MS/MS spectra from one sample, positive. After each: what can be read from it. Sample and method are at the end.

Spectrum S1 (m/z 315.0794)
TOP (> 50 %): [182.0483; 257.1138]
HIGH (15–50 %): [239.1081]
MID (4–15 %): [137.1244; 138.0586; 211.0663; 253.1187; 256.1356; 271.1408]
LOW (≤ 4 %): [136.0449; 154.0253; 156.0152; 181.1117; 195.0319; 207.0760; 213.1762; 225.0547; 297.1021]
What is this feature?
Best ion formula, uncertain: C10H16N2NaO8+. This scan alone may not settle the call. Some main peaks are unassigned, so the spectrum may be mixed. Elutes at 2.9 min.

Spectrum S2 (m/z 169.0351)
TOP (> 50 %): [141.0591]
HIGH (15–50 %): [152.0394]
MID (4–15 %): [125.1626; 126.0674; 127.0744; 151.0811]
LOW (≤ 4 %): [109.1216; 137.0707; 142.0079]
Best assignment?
Best ion formula, uncertain: C5H5N4O3+. This scan alone may not settle the call. Some main peaks are unassigned, so the spectrum may be mixed. Elutes at 2.9 min.

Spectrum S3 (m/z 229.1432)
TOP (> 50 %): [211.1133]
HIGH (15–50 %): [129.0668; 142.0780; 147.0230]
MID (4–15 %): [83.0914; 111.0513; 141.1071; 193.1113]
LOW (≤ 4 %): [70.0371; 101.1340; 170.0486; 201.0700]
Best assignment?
Best ion formula, uncertain: C12H21O4+. This scan alone may not settle the call. Some main peaks are unassigned, so the spectrum may be mixed. Elutes at 2.9 min.

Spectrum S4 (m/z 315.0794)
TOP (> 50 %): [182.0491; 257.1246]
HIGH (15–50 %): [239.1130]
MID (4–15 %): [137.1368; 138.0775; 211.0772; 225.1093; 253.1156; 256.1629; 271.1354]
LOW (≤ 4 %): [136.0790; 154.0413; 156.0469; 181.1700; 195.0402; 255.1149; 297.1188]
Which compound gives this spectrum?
Best ion formula, uncertain: C10H16N2NaO8+. This scan alone may not settle the call. Some main peaks are unassigned, so the spectrum may be mixed. Elutes at 3.0 min.

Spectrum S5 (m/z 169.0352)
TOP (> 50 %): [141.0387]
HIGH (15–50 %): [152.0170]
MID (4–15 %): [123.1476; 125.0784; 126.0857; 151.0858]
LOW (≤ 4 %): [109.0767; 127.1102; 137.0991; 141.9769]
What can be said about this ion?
Best ion formula, uncertain: C5H5N4O3+. This scan alone may not settle the call. Elutes at 3.0 min.

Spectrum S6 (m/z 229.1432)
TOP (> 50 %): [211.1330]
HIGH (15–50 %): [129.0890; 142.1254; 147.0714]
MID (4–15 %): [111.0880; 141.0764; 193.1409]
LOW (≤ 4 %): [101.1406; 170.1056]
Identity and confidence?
Composition C12H21O4+; not identified further. This scan alone may not settle the call. Some main peaks are unassigned, so the spectrum may be mixed. Elutes at 3.0 min.

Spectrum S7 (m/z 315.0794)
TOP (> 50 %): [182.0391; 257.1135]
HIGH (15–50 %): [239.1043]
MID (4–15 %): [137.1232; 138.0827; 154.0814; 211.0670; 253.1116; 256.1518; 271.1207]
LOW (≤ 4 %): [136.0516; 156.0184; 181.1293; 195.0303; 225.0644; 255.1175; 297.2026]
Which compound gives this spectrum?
Best ion formula, uncertain: C10H16N2NaO8+. This scan alone may not settle the call. Some main peaks are unassigned, so the spectrum may be mixed. Elutes at 3.0 min.

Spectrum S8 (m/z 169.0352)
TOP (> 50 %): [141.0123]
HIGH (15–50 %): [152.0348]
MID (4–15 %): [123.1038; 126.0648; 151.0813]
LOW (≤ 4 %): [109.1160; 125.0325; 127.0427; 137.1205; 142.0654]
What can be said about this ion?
Best ion formula, uncertain: C5H5N4O3+. This scan alone may not settle the call. Some main peaks are unassigned, so the spectrum may be mixed. Elutes at 3.0 min.

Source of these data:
Instrument: LTQ Orbitrap Velos (Thermo Scientific)
This injection: run type: pooled QC
Data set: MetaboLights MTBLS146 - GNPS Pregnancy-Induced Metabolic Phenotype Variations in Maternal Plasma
Keywords: Homo sapiens
